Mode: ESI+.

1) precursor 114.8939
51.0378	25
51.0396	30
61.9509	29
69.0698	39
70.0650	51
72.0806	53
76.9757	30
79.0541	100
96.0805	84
Unknown. Eluted at 2.2 min.

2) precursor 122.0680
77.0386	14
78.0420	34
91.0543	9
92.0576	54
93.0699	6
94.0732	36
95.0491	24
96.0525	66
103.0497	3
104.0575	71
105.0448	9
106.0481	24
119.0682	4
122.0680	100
Composition C8H9O+; not identified further. What was isolated is the M+1 isotope of that ion. Eluted at 2.3 min.

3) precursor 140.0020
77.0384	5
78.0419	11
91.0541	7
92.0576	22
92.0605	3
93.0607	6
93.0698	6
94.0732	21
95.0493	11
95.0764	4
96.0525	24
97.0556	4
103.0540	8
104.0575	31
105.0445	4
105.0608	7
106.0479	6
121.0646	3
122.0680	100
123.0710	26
By mass alone: 77.0384 C6H5+. Eluted at 2.3 min.

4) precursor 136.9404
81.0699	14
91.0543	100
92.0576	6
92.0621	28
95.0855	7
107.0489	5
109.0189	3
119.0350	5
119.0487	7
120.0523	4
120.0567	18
Unassigned. Eluted at 2.3 min.

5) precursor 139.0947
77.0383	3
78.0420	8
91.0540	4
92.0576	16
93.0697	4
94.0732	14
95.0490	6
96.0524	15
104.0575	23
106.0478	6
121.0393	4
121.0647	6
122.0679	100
Composition C8H12NO+; not identified further. What was isolated is the M+1 isotope of that ion. Eluted at 2.3 min.

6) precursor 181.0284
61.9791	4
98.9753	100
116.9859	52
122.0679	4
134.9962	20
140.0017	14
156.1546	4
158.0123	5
Probably not a sample metabolite as such: calcium adduct ion, CaC6H9N2O2+. (p = 0.89). Eluted at 2.3 min.

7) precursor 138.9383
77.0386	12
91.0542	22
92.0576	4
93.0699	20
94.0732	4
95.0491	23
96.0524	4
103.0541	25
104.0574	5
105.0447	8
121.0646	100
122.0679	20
No annotation. Eluted at 2.4 min.

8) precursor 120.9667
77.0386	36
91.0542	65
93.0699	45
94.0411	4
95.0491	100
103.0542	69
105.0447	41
Unassigned. Eluted at 2.4 min.

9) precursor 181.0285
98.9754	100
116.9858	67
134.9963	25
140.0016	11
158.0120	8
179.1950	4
Probably not a sample metabolite as such: calcium adduct ion, CaC6H9N2O2+. (p = 0.89). Eluted at 2.4 min.

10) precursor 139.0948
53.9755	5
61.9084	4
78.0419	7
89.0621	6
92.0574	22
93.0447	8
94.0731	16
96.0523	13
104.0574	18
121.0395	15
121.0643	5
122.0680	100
Composition C8H12NO+; not identified further. What was isolated is the M+1 isotope of that ion. Eluted at 2.4 min.

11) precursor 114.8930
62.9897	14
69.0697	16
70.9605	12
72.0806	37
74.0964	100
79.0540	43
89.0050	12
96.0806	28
No annotation. Eluted at 2.4 min.

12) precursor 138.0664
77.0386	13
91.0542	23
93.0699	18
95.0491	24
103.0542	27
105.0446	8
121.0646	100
Best ion formula, uncertain: C6H8N3O+. Eluted at 2.4 min.

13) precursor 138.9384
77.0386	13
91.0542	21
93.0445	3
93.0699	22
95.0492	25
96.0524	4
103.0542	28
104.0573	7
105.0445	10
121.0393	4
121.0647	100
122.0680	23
Unassigned. Eluted at 2.5 min.

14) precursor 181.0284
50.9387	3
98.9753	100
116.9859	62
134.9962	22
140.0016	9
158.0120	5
Probably not a sample metabolite as such: calcium adduct ion, CaC6H9N2O2+. (p = 0.89). Eluted at 2.5 min.

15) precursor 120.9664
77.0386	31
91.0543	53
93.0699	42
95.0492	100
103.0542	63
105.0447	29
Unassigned. Eluted at 2.5 min.

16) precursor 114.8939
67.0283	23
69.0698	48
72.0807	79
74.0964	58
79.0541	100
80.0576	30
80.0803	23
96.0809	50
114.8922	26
No annotation. Eluted at 2.5 min.

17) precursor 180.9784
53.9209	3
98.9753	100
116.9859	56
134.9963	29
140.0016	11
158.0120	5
Likely inorganic or metal-containing ion. (p = 0.80). Eluted at 2.5 min.

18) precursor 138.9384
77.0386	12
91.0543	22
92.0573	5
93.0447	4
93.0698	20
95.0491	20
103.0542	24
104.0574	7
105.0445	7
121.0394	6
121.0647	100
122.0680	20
Unassigned. Eluted at 2.6 min.

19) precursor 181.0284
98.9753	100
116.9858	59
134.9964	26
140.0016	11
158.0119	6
Probably not a sample metabolite as such: calcium adduct ion, CaC6H9N2O2+. (p = 0.89). Eluted at 2.6 min.

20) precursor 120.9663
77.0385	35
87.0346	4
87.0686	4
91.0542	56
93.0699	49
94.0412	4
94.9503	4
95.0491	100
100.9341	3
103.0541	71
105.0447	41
Unknown. Eluted at 2.6 min.

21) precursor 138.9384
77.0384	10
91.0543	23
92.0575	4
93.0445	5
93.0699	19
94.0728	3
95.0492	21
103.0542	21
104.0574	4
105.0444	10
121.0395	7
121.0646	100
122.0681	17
Not annotated. Eluted at 2.6 min.

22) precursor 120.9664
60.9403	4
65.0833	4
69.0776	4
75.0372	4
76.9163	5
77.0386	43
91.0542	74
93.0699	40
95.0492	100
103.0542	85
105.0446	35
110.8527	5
No annotation. Eluted at 2.7 min.

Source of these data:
MS platform: Thermo Fusion
Material: metabolite standards
Run type: standard
Method: positive ion mode
Project: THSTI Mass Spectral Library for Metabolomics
